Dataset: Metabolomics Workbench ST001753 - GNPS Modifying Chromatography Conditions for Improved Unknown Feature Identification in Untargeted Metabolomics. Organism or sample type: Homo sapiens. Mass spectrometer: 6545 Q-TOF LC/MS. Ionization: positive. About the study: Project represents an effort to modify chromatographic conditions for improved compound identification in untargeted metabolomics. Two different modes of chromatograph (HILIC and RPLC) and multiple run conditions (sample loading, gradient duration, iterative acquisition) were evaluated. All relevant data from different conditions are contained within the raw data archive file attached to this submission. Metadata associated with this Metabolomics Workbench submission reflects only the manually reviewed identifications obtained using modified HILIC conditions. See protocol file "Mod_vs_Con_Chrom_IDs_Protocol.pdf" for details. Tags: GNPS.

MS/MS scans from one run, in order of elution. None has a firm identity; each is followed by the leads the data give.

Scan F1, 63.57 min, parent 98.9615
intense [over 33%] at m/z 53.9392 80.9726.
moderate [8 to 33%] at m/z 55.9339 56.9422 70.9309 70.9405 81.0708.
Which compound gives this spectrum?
Likely inorganic or metal-containing ion. Estimated probability 0.80.

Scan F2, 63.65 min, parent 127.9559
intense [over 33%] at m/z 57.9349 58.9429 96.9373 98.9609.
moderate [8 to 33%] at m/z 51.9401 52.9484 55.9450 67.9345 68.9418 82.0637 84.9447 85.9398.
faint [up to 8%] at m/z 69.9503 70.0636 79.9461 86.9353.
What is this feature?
Likely inorganic or metal-containing ion. Estimated probability 0.80.

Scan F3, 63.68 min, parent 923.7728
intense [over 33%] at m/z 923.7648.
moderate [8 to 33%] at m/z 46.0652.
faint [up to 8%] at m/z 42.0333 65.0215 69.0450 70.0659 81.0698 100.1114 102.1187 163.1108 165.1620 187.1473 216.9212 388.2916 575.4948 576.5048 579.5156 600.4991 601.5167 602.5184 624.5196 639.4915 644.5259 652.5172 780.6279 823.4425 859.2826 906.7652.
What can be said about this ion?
Low-mass fragments fit 100.1114 C6H14N+, 81.0698 C6H9+, 69.0450 C3H5N2+, 46.0652 C2H8N+, 42.0333 C2H4N+.

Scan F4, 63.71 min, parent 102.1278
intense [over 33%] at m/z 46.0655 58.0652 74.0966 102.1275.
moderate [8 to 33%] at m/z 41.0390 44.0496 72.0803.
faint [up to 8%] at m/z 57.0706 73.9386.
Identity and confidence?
[M+H]+ of C6H15N; a weak lead is Triethylamine, CCN(CC)CC or something close to it. Class: Organonitrogen compounds. Estimated probability 0.50.
Structure candidates for C6H15N [M+H]+, most likely first: Triethylamine, CCN(CC)CC, p=48%; something else, p=52%
Fragment ions: m/z 41.0390 C3H5+; m/z 44.0496 C2H6N+; m/z 46.0655 C2H8N+; m/z 57.0706 C4H9+; m/z 58.0652 C3H8N+; m/z 72.0803 C4H10N+; m/z 74.0966 C4H12N+; m/z 102.1275 C6H16N+ (precursor)

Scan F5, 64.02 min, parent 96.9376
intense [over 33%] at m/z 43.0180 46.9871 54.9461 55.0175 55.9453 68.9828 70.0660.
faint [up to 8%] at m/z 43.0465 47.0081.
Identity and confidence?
Likely inorganic or metal-containing ion. This scan alone may not settle the call. Estimated probability 0.78.

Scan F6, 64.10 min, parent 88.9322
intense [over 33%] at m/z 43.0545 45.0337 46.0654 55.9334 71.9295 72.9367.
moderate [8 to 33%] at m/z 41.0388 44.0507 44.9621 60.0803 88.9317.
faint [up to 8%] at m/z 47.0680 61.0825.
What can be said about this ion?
Reads as iron adduct ion (FeHO2+). Estimated probability 0.97.

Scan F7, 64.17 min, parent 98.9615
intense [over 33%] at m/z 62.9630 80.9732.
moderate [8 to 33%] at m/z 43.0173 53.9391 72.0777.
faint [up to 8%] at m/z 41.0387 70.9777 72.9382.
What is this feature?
Likely inorganic or metal-containing ion. Estimated probability 0.80.

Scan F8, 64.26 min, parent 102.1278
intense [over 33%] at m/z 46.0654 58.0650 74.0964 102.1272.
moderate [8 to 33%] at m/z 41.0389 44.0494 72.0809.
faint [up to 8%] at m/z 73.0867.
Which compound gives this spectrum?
[M+H]+ of C6H15N; a weak lead is Triethylamine, CCN(CC)CC or something close to it. Class: Organonitrogen compounds. Estimated probability 0.50.
Structure candidates for C6H15N [M+H]+, most likely first: Triethylamine, CCN(CC)CC, p=47%; something else, p=53%
Fragment ions: m/z 41.0389 C3H5+; m/z 44.0494 C2H6N+; m/z 46.0654 C2H8N+; m/z 58.0650 C3H8N+; m/z 72.0809 C4H10N+; m/z 74.0964 C4H12N+; m/z 102.1272 C6H16N+ (precursor)

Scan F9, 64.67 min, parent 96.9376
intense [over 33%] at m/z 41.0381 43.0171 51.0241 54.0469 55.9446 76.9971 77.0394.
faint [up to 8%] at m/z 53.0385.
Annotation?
Unassigned.

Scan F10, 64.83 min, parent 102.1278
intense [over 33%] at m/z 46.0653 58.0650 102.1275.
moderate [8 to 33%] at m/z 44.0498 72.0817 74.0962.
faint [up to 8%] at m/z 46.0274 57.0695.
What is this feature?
[M+H]+ of C6H15N; a weak lead is Triethylamine, CCN(CC)CC or something close to it. Class: Organonitrogen compounds. Estimated probability 0.50.
Structure candidates for C6H15N [M+H]+, most likely first: Triethylamine, CCN(CC)CC, p=47%; something else, p=53%
Fragment ions: m/z 44.0498 C2H6N+; m/z 46.0653 C2H8N+; m/z 57.0695 C4H9+; m/z 58.0650 C3H8N+; m/z 74.0962 C4H12N+; m/z 102.1275 C6H16N+ (precursor)

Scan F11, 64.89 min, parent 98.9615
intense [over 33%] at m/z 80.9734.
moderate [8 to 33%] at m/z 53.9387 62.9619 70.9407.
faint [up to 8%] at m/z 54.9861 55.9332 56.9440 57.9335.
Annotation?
Likely inorganic or metal-containing ion. Estimated probability 0.80.

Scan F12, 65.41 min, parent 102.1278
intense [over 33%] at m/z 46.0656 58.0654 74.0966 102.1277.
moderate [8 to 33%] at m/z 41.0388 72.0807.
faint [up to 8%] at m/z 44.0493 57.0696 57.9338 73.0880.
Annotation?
[M+H]+ of C6H15N; a weak lead is Triethylamine, CCN(CC)CC or something close to it. Class: Organonitrogen compounds. Estimated probability 0.50.
Structure candidates for C6H15N [M+H]+, most likely first: Triethylamine, CCN(CC)CC, p=48%; something else, p=52%
Fragment ions: m/z 41.0388 C3H5+; m/z 44.0493 C2H6N+; m/z 46.0656 C2H8N+; m/z 57.0696 C4H9+; m/z 58.0654 C3H8N+; m/z 72.0807 C4H10N+; m/z 74.0966 C4H12N+; m/z 102.1277 C6H16N+ (precursor)

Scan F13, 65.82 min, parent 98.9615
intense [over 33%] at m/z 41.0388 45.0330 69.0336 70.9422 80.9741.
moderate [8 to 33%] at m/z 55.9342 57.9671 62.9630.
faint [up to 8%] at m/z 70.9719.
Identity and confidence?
Likely inorganic or metal-containing ion. Estimated probability 0.80.

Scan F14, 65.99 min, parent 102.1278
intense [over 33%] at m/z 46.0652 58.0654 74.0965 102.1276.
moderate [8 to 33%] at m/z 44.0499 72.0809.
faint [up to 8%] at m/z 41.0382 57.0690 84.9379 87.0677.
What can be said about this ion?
[M+H]+ of C6H15N; a weak lead is Triethylamine, CCN(CC)CC or something close to it. Class: Organonitrogen compounds. Estimated probability 0.50.
Structure candidates for C6H15N [M+H]+, most likely first: Triethylamine, CCN(CC)CC, p=47%; something else, p=53%
Fragment ions: m/z 41.0382 C3H5+; m/z 44.0499 C2H6N+; m/z 46.0652 C2H8N+; m/z 57.0690 C4H9+; m/z 58.0654 C3H8N+; m/z 72.0809 C4H10N+; m/z 74.0965 C4H12N+; m/z 102.1276 C6H16N+ (precursor)

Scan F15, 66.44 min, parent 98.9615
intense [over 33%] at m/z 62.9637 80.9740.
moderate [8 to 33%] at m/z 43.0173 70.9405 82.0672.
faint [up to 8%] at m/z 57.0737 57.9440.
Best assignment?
Likely inorganic or metal-containing ion. Estimated probability 0.80.

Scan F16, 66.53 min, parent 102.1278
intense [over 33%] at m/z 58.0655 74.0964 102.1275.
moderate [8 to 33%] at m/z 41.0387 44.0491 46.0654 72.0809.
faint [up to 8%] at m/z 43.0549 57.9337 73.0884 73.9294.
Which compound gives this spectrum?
[M+H]+ of C6H15N; a weak lead is Triethylamine, CCN(CC)CC or something close to it. Class: Organonitrogen compounds. Estimated probability 0.50.
Structure candidates for C6H15N [M+H]+, most likely first: Triethylamine, CCN(CC)CC, p=47%; something else, p=53%
Fragment ions: m/z 41.0387 C3H5+; m/z 43.0549 C3H7+; m/z 44.0491 C2H6N+; m/z 46.0654 C2H8N+; m/z 58.0655 C3H8N+; m/z 72.0809 C4H10N+; m/z 74.0964 C4H12N+; m/z 102.1275 C6H16N+ (precursor)

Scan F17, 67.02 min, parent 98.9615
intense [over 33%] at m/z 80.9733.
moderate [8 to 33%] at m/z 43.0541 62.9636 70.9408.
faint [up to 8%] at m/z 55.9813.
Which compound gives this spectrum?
Likely inorganic or metal-containing ion. Estimated probability 0.80.

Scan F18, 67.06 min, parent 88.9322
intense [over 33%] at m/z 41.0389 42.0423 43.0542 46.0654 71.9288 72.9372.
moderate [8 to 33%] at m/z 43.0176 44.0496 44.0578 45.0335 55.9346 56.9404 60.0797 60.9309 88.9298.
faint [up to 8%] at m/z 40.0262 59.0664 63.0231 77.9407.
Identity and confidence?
Reads as iron adduct ion (FeHO2+). Estimated probability 0.97.

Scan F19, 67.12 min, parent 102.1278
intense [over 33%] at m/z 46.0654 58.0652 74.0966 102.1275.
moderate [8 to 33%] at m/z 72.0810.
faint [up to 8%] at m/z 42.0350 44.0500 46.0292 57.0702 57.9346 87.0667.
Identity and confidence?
[M+H]+ of C6H15N; a weak lead is Triethylamine, CCN(CC)CC or something close to it. Class: Organonitrogen compounds. Estimated probability 0.50.
Structure candidates for C6H15N [M+H]+, most likely first: Triethylamine, CCN(CC)CC, p=47%; something else, p=53%
Fragment ions: m/z 44.0500 C2H6N+; m/z 46.0654 C2H8N+; m/z 57.0702 C4H9+; m/z 58.0652 C3H8N+; m/z 72.0810 C4H10N+; m/z 74.0966 C4H12N+; m/z 102.1275 C6H16N+ (precursor)
